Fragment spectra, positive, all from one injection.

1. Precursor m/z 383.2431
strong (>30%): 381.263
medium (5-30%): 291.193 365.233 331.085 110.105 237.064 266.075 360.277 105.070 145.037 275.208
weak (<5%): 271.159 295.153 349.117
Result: Ion formula probably C21H35O6+. Another ion of the same compound would help confirm this. Much of the strong signal is not assigned to this ion. RT 6.0 min.

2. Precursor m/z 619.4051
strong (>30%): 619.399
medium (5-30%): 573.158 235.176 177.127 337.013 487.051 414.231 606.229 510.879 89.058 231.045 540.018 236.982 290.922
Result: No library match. No confident formula. Fragments with one fitting formula: 89.058 C4H9O2+. Commonly read as 89.058 (polyethylene glycol unit), though other structures fit. RT 6.1 min.

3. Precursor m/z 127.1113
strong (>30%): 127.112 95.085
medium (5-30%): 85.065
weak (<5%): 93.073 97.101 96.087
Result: Composition C8H15O+; not identified further. A better scan would help confirm this. (p = 0.96). RT 6.1 min.
Peak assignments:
- m/z 127.112 C8H15O+ (precursor)
- m/z 97.101 C7H13+ (CH2O lost)
- m/z 95.085 C7H11+ (CH4O lost)
- m/z 85.065 C5H9O+ (C3H6 lost)

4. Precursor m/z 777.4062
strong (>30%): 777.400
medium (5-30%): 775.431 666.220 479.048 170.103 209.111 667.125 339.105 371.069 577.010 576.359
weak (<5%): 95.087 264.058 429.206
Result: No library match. No confident formula. Fragments with one fitting formula: 95.087 C7H11+. RT 6.4 min.

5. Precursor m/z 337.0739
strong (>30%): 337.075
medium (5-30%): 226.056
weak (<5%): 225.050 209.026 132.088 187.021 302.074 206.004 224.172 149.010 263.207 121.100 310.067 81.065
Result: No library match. Ranked ion formulas (unconfirmed): C16H18ClN2O2S+, score 0.17. RT 6.6 min.

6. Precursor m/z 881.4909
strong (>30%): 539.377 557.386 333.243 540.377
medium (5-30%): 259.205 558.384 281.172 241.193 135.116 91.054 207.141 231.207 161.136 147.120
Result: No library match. No confident formula. Neutral losses: C12H20O10 to 557.386. Fragments with one fitting formula: 91.054 C7H7+. RT 7.0 min.

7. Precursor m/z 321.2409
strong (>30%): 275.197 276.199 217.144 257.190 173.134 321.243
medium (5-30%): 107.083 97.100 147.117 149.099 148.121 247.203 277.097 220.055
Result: Ion formula probably C20H33O3+. Much of the strong signal is not assigned to this ion. RT 7.2 min.

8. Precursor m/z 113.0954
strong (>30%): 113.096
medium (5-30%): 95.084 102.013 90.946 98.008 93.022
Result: Ion formula probably C7H13O+. A better scan would help confirm this. RT 7.8 min.

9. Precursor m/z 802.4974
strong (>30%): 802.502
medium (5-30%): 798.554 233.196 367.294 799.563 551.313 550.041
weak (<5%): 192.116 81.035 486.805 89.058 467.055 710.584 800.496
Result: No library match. No confident formula. Fragments with one fitting formula: 89.058 C4H9O2+, 81.035 C5H5O+. Commonly read as 89.058 (polyethylene glycol unit), though other structures fit. RT 7.9 min.

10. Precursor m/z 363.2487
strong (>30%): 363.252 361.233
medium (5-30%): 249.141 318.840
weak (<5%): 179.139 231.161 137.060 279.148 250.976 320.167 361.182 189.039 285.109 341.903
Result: Ion formula probably C20H36NaO4+. A better scan would help confirm this. RT 8.3 min.

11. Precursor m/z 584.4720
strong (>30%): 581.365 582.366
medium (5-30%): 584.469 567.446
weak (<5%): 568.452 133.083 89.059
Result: C30H66NO9+; most likely C30H62O9 as [M+NH4]+. No structure assigned. Much of the strong signal is not assigned to this ion. RT 9.5 min.

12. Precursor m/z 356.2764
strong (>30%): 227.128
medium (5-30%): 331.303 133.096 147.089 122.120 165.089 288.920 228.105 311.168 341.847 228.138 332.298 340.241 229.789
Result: Ion formula probably C20H38NO4+. A better scan would help confirm this. (p = 0.86). RT 10.7 min.
Peak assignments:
- m/z 227.128 C12H19O4+ (C8H19N lost)
- m/z 165.089 C10H13O2+ (C10H25NO2 lost)

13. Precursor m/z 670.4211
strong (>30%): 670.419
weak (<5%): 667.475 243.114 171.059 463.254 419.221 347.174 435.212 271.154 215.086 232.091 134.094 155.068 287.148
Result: Composition C28H64NO16+; not identified further. Another ion of the same compound would help confirm this. RT 11.9 min.

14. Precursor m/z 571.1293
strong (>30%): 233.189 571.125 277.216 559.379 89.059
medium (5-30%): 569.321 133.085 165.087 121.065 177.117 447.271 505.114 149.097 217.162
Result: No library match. No confident formula. Fragments with one fitting formula: 89.059 C4H9O2+. Commonly read as 89.059 (polyethylene glycol unit), though other structures fit. RT 11.9 min.

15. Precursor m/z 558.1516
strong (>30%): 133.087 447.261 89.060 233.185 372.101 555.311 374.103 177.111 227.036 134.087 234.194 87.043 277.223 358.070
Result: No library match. No confident formula. Fragments with one fitting formula: 89.060 C4H9O2+, 87.043 C4H7O2+. Commonly read as 89.060 (polyethylene glycol unit), though other structures fit. RT 12.4 min.

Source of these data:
Source: Citrus sinensis
MS platform: maXis 4G
Material: leaf
Extract: ethanol (100%)
Data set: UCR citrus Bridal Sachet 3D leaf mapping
